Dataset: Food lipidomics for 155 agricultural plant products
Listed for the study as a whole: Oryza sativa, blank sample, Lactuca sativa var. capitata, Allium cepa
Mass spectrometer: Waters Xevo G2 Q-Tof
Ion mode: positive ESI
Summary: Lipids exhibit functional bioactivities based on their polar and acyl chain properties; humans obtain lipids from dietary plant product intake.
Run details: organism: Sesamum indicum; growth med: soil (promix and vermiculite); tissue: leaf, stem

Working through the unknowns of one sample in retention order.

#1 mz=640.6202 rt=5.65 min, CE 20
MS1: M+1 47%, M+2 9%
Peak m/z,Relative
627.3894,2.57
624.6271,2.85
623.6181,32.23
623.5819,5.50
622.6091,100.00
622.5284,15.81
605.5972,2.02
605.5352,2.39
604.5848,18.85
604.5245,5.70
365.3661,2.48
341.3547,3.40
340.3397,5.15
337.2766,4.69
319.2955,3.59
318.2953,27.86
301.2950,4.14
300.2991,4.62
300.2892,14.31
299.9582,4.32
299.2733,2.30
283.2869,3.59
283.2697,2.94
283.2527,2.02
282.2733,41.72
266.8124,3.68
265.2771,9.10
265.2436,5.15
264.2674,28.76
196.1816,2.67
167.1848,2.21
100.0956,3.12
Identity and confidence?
Neutral losses: H2O to 622.6091. C40H82NO4+; most likely C40H81NO4 as [M+H]+. No structure assigned. A better scan would help confirm this.

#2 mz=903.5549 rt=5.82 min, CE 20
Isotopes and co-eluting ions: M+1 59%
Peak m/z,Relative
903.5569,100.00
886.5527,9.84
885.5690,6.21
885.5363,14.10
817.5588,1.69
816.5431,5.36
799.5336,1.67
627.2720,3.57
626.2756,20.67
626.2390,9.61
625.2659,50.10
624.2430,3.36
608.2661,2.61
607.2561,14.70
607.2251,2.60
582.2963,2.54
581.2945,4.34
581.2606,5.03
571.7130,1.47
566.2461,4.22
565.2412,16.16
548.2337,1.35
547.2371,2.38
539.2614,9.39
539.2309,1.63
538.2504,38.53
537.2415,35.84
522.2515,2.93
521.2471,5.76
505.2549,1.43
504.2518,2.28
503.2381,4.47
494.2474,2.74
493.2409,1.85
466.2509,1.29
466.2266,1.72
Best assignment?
Tentatively C=Cc1c(C)c2cc3nc(c4c5nc(cc6[nH]c(cc1[nH]2)c(C)c6CC)C(C)=C5C(=O)OC4(O)C(=O)OC)C(CCC(=O)OCC=C(C)CCCC(C)CCCC(C)CCCC(C)C)C3C or a related isomer (C55H74N4O7, [M+H]+). A better scan would help confirm this.
Ranked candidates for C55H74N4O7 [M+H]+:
  C=Cc1c(C)c2cc3nc(c4c5nc(cc6[nH]c(cc1[nH]2)c(C)c6CC)C(C)=C5C(=O)OC4(O)C(=O)OC)C(CCC(=O)OCC=C(C)CCCC(C)CCCC(C)CCCC(C)C)C3C 0.57
  none of these 0.43

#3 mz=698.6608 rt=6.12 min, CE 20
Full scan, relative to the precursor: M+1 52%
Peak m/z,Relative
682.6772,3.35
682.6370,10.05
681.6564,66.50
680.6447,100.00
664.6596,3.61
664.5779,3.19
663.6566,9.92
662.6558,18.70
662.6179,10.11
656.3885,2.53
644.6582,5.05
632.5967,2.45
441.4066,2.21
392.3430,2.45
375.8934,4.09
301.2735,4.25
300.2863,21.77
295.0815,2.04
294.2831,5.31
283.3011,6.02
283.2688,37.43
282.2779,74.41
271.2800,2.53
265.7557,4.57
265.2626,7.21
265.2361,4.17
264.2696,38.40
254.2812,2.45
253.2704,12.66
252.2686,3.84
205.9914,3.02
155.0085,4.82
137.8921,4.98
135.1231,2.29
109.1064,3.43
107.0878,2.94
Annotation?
Best ion formula, uncertain: C43H88NO5+. A better scan would help confirm this.

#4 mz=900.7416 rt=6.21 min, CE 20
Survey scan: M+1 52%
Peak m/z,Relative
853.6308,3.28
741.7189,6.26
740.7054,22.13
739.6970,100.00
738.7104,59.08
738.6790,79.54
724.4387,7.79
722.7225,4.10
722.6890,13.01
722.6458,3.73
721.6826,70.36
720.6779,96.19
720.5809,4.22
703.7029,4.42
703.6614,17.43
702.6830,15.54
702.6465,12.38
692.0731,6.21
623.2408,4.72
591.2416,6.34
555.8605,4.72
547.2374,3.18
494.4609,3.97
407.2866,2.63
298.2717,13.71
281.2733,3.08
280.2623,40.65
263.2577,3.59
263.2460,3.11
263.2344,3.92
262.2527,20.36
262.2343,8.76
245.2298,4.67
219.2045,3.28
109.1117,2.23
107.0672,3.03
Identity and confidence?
Neutral losses: C6H12O6 to 720.6779. Likely the lipid HexCer 46:1;O4 (C52H101NO10, [M+H]+).

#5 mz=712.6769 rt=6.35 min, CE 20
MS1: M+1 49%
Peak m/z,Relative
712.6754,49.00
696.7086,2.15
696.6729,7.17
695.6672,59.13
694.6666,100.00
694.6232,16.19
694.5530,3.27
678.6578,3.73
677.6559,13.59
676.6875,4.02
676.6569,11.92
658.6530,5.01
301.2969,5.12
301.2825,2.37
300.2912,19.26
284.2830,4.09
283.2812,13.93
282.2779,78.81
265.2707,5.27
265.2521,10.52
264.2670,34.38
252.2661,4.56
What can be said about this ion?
Neutral losses: H2O to 694.6666, 2 H2O to 676.6569. C44H90NO5+; most likely C44H89NO5 as [M+H]+. No structure assigned.

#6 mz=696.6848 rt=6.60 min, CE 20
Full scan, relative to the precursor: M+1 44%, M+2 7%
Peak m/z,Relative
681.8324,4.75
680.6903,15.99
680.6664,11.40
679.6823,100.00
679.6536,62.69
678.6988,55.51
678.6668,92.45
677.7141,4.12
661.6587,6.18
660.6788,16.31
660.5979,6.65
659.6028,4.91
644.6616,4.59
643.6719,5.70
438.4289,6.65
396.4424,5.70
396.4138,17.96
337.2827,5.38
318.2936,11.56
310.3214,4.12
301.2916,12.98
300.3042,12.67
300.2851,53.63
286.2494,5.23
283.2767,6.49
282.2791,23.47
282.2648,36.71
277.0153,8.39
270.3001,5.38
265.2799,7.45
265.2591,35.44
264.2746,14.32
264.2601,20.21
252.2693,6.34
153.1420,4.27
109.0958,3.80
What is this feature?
Fragment formulas: 679.6536 C44H87O4+, 282.2791 C18H36NO+. Best ion formula, uncertain: C44H90NO4+.

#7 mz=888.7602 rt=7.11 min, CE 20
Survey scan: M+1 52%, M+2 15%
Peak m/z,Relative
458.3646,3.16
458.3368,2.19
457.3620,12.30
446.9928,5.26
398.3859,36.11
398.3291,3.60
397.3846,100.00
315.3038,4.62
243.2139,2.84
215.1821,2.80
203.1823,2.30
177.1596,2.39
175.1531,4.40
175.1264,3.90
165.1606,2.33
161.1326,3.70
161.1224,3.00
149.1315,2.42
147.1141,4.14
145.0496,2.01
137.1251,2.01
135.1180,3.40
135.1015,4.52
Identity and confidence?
Peaks explained: 397.3846 C29H49+, 315.3038 C23H39+, 135.1015 C6H15O3+. C55H102NO7+; most likely C55H98O7 as [M+NH4]+. No structure assigned. Class: Steroids and steroid derivatives.
Ranked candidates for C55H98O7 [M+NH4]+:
  CCCCCCCCCCCCCCCCCCCC(=O)OCC1OC(OC2CCC3(C)C(=CCC4C3CCC3(C)C(C(C)CCC(CC)C(C)C)CCC43)C2)C(O)C(O)C1O 0.30
  CCCCCCCCCCCCCCCCCCCC(=O)OC1C(CO)OC(OC2CCC3(C)C(=CCC4C3CCC3(C)C(C(C)CCC(CC)C(C)C)CCC43)C2)C(O)C1O 0.07
  none of these 0.63

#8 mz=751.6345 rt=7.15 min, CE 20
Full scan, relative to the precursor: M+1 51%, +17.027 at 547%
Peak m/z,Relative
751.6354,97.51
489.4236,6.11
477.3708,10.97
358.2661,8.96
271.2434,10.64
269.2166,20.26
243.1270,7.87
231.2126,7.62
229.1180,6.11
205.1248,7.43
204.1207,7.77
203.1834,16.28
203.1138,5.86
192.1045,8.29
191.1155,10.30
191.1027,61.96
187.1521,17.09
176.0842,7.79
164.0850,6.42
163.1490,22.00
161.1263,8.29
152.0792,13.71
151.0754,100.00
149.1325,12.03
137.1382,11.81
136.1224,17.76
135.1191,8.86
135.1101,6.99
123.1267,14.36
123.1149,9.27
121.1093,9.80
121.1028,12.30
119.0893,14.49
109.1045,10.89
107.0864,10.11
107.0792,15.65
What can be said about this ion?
Best ion formula, uncertain: C53H83O2+. This ion alone may not settle the call.

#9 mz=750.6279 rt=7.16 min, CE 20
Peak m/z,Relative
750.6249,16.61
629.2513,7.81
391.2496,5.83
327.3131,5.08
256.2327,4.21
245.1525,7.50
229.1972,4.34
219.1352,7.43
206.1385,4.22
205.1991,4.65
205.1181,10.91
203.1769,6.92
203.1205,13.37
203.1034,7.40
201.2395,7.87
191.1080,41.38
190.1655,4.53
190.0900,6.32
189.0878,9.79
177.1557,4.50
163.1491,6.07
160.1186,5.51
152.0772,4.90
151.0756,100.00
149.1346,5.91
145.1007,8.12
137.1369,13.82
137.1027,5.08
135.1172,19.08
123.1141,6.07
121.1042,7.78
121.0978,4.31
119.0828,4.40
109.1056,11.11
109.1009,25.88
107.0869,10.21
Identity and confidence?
Fragments with one fitting formula: 163.1491 C12H19+, 135.1172 C10H15+, 107.0869 C8H11+. Formula: undetermined. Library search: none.

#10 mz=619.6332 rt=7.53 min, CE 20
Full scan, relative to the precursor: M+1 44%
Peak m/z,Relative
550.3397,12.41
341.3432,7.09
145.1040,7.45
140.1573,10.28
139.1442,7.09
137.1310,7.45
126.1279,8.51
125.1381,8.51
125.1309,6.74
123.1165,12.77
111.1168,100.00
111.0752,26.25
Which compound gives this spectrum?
Fragments with one fitting formula: 126.1279 C8H16N+, 125.1309 C9H17+, 111.1168 C8H15+. Candidate ion formulas, none certain: C42H83O2+ (score 0.32, explains 55%). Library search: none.

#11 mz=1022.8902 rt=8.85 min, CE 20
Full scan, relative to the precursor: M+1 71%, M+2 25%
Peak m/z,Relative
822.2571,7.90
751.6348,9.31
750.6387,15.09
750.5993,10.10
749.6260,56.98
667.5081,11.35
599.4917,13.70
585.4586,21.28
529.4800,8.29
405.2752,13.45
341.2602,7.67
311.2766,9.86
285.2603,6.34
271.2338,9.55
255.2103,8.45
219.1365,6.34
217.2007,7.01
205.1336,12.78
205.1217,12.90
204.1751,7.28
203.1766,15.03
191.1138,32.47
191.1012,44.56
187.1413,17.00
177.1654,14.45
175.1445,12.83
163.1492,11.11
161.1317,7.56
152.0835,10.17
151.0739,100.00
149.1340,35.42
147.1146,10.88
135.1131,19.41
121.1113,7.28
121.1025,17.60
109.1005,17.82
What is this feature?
Fragments with one fitting formula: 163.1492 C12H19+, 149.1340 C11H17+, 121.1025 C9H13+. Formula: undetermined. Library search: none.
